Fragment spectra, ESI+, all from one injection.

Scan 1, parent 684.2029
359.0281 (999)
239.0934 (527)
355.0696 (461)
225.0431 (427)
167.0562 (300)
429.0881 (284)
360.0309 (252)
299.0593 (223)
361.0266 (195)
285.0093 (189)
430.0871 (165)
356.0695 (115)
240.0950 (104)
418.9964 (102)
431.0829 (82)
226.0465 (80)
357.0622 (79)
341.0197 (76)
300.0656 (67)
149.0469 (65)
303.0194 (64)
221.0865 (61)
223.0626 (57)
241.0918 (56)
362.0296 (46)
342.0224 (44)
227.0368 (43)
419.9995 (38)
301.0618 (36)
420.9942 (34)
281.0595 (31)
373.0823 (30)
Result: Likely siloxane background ion. Confidence 0.95. It comes off at 637 s.

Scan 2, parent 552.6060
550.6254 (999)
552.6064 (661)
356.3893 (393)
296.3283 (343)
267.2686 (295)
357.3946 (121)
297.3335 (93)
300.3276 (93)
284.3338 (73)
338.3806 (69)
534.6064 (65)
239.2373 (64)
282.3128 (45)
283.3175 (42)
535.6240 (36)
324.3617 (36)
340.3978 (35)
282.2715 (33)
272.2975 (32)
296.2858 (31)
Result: Tentative composition C37H78NO+. It comes off at 641 s.

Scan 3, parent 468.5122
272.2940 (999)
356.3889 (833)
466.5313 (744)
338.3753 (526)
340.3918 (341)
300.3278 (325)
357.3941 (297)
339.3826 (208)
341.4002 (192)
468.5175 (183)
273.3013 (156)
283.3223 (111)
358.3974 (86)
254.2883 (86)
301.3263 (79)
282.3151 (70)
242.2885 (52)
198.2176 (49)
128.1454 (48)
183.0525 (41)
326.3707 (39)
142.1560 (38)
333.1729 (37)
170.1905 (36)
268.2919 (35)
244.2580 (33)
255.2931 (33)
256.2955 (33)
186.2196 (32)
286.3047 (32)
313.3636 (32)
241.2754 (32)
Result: Tentative composition C31H66NO+. It comes off at 643 s.

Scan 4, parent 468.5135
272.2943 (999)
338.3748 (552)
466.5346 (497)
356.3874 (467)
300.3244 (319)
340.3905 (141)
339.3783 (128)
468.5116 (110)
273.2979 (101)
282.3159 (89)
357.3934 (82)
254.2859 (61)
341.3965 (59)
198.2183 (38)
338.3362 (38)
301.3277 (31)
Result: Tentative composition C31H66NO+. It comes off at 644 s.

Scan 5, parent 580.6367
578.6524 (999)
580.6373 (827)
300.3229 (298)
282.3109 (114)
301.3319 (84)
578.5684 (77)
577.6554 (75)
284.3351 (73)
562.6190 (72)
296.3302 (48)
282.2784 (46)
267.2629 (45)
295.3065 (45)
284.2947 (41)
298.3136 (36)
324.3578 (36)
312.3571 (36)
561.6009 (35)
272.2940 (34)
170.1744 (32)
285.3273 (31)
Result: Ion formula C39H82NO+; adduct and structure open. A better scan would help confirm this. Much of the strong signal is not assigned to this ion. It comes off at 646 s.

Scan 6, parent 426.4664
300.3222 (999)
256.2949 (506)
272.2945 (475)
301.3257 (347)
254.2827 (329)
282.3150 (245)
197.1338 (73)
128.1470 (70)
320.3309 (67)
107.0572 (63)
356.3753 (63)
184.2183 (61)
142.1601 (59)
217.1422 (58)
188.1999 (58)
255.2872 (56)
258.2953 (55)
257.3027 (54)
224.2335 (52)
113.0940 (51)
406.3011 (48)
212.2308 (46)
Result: Tentative composition C28H60NO+. Much of the strong signal is not assigned to this ion. It comes off at 650 s.

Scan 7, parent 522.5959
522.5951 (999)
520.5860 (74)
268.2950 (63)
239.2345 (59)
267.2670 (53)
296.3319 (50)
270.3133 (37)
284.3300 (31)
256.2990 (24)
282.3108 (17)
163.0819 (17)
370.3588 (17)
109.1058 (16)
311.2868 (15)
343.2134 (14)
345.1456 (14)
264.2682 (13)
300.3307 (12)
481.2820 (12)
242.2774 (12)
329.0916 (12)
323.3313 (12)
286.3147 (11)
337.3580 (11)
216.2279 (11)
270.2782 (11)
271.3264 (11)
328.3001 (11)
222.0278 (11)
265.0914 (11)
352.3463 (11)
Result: Tentative composition C36H76N+. It comes off at 650 s.

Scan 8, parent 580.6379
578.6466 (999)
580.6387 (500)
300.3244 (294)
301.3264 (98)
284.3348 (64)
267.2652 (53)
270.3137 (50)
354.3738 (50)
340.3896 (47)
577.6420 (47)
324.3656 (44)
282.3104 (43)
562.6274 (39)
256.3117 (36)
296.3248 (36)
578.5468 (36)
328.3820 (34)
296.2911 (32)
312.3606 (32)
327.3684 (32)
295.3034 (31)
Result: Tentative composition C39H82NO+. A better scan would help confirm this. It comes off at 650 s.

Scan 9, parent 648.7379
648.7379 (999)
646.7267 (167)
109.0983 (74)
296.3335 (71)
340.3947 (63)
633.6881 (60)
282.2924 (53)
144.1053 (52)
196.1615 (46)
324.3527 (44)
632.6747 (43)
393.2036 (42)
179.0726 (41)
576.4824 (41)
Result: Tentative composition C45H94N+. It comes off at 652 s.

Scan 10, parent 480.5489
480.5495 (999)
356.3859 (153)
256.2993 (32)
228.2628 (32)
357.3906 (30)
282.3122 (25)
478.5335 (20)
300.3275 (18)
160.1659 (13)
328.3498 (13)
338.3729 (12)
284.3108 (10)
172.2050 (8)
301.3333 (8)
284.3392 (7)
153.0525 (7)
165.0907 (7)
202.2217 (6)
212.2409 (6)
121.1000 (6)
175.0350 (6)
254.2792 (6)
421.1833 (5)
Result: Tentative composition C33H70N+. A better scan would help confirm this. It comes off at 654 s.

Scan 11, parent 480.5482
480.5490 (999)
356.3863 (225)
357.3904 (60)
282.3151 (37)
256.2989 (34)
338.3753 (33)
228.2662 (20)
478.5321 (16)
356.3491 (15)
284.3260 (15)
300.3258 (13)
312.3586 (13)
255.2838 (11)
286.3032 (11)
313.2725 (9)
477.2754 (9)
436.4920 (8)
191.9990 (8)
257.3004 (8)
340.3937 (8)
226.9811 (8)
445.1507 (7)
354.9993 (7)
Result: Tentative composition C33H70N+. A better scan would help confirm this. It comes off at 655 s.

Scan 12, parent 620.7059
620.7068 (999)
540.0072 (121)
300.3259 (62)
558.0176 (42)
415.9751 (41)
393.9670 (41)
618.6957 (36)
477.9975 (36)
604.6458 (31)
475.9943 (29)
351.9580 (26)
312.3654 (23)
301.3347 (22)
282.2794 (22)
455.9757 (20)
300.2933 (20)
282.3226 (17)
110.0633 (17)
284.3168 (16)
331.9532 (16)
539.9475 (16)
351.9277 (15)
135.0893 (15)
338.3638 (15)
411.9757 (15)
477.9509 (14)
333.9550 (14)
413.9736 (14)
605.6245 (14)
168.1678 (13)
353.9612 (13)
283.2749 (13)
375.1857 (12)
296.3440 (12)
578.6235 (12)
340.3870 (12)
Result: Likely inorganic or metal-containing ion. A better scan would help confirm this. Confidence 0.77. It comes off at 656 s.

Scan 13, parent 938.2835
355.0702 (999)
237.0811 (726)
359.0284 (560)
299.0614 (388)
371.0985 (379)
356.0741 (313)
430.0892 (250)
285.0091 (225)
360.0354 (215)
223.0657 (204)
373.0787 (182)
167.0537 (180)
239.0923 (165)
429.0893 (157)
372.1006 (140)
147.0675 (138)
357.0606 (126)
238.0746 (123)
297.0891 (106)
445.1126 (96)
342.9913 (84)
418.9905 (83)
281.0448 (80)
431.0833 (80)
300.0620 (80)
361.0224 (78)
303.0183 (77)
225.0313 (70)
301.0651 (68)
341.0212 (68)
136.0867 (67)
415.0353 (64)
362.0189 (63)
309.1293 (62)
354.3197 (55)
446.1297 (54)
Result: Likely siloxane background ion. Confidence 0.95. It comes off at 657 s.

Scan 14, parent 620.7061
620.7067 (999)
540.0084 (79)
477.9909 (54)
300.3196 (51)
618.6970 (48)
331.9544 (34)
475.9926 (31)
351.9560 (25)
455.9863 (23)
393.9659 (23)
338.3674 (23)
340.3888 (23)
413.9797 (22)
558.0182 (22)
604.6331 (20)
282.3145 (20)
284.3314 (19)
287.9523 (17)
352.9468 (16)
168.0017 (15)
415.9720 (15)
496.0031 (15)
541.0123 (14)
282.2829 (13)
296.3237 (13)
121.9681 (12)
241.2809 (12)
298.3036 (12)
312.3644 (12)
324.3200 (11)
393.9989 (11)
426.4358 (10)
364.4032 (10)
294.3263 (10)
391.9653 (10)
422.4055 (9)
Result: Likely inorganic or metal-containing ion. A better scan would help confirm this. Confidence 0.78. It comes off at 658 s.

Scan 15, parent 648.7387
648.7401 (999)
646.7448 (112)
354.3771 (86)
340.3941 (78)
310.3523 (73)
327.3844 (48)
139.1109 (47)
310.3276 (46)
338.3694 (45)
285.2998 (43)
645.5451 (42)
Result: Tentative composition C45H94N+. A better scan would help confirm this. It comes off at 659 s.

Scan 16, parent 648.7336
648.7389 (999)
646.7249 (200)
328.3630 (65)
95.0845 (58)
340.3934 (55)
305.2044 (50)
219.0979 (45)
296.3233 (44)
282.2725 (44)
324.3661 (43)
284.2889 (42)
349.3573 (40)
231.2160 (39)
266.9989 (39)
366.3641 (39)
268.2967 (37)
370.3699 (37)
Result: Tentative composition C45H94N+. A better scan would help confirm this. It comes off at 661 s.

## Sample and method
Acquired on: maXis
Run type: blank
Method: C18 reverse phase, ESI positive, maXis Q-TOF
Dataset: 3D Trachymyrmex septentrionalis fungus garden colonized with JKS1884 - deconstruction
